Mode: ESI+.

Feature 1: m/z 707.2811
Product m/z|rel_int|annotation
149.135|34|
161.131|39|
183.103|37|
189.161|36|
199.148|32|
213.162|38|
233.078|84|C11H14NaO4+
283.265|55|
365.136|999|
366.139|184|
379.250|48|
607.380|34|
641.457|89|
642.443|35|
663.467|35|
686.802|64|
687.129|144|
687.459|58|
703.505|41|
705.556|168|
What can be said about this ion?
Best ion formula, uncertain: C40H44NaO10+. Confidence 0.57. RT 773 s.

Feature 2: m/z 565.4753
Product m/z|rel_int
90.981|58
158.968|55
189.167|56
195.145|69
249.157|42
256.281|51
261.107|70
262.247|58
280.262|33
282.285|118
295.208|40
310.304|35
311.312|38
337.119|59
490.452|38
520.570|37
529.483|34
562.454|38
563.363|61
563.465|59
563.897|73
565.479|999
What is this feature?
Best ion formula, uncertain: C33H66NaO5+. Another ion of the same compound would help confirm this. RT 767 s.

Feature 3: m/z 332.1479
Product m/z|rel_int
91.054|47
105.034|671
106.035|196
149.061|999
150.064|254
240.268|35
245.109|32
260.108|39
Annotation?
Ion formula C18H22NO5+; adduct and structure open. A better scan would help confirm this. Some main peaks are unassigned, so the spectrum may be mixed. RT 782 s.

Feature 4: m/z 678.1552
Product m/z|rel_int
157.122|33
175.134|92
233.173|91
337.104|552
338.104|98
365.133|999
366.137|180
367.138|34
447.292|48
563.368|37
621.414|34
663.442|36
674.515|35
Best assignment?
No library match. Ranked ion formulas (unconfirmed): C35H29NNaO12+ 0.09. RT 774 s.

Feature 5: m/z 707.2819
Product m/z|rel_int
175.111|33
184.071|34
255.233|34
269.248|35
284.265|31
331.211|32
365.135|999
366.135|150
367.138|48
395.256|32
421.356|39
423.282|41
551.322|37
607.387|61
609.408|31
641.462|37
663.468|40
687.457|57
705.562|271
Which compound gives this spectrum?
Best ion formula, uncertain: C40H44NaO10+. A better scan would help confirm this. Confidence 0.69. RT 770 s.

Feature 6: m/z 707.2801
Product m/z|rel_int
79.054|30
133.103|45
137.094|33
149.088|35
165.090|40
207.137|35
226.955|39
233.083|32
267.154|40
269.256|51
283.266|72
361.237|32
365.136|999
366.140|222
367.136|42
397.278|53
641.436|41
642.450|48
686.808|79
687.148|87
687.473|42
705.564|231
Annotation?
Best ion formula, uncertain: C40H44NaO10+. Confidence 0.57. RT 778 s.

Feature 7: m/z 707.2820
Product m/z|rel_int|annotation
135.116|60|C10H15+
137.090|42|
157.127|38|
165.098|58|
209.157|39|
216.020|39|
267.167|47|
269.243|55|
283.263|117|
312.301|66|
337.105|39|
343.217|52|
361.232|53|C20H34NaO4+
365.135|999|C20H22NaO5+
366.138|287|
445.276|40|
447.288|39|
641.444|69|
686.817|107|
687.134|59|
687.465|71|
705.560|199|
What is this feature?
Best ion formula, uncertain: C40H44NaO10+. A better scan would help confirm this. Confidence 0.77. RT 777 s.

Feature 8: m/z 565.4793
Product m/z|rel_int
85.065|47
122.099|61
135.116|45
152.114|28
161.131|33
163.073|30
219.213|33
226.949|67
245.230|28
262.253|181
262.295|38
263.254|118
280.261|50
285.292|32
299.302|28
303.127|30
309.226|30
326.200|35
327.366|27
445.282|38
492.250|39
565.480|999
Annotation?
Best ion formula, uncertain: C33H66NaO5+. Another ion of the same compound would help confirm this. RT 783 s.

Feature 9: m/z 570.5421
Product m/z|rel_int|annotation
87.977|76|
96.091|54|
121.102|78|
123.104|66|
151.153|46|
167.110|71|
175.113|83|
215.095|61|
245.159|74|
255.129|53|
266.987|65|
296.285|62|
309.278|999|C20H37O2+
310.282|242|
311.301|76|
331.152|47|
337.103|104|
415.070|64|
489.488|93|
567.488|175|
568.483|50|
568.576|59|
What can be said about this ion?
Best ion formula, uncertain: C35H72NO4+. A better scan would help confirm this. Confidence 0.75. RT 778 s.

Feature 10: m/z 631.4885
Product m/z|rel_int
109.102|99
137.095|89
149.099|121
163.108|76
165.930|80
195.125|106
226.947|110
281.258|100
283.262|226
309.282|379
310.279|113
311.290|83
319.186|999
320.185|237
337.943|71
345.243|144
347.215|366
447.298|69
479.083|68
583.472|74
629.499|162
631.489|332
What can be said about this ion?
Best ion formula, uncertain: C37H68NaO6+. Another ion of the same compound would help confirm this. RT 768 s.

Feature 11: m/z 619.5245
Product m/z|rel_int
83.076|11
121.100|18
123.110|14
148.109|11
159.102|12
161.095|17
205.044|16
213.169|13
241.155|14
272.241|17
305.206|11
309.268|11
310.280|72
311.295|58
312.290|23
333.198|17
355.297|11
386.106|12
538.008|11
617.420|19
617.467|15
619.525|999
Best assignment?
Best ion formula, uncertain: C39H71O5+. A better scan would help confirm this. RT 765 s.

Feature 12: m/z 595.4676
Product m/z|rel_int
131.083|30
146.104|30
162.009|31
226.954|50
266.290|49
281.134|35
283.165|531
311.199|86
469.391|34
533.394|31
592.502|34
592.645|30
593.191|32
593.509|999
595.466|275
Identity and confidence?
Best ion formula, uncertain: C39H63O4+. A better scan would help confirm this. Some main peaks are unassigned, so the spectrum may be mixed. RT 772 s.

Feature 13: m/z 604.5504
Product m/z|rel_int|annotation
255.232|999|C16H31O2+
256.236|115|
261.147|41|
283.260|70|
291.192|73|
297.278|49|C19H37O2+
365.136|165|
366.145|70|
395.369|55|
601.478|87|
What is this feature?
Best ion formula, uncertain: C35H74NO6+. Confidence 0.66. RT 786 s.
Ranked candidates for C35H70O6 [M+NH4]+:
- CCCCCCCCCCCCCOCCOCCOCCOCCOC(=O)CCCCCCCCCCCCC (in silico): 0.17
- something else: 0.83

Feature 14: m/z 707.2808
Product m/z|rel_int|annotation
108.090|35|
163.074|53|C10H11O2+
184.074|118|
191.131|35|
213.113|31|
216.928|89|
261.152|31|
311.298|52|
352.907|36|
365.135|999|C20H22NaO5+
366.139|148|
367.141|39|
467.303|38|
686.796|80|
687.121|38|
687.472|41|
687.802|46|
705.428|52|
705.487|42|
705.548|34|
Annotation?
Best ion formula, uncertain: C40H44NaO10+. Confidence 0.57. RT 792 s.

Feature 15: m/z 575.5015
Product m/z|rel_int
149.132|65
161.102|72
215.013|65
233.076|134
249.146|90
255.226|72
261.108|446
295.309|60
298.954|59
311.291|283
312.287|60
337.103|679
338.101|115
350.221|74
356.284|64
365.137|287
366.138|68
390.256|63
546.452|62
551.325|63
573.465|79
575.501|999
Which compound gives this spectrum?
Best ion formula, uncertain: C35H68NaO4+. Another ion of the same compound would help confirm this. RT 784 s.

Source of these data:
Organism or sample type: Homo sapiens
MS platform: maXis
Study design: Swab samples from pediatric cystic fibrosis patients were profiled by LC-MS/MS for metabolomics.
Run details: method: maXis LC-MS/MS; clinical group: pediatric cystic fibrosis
Data set: Pediatric CF samples
Tags: Cystic fibrosis, pediatric
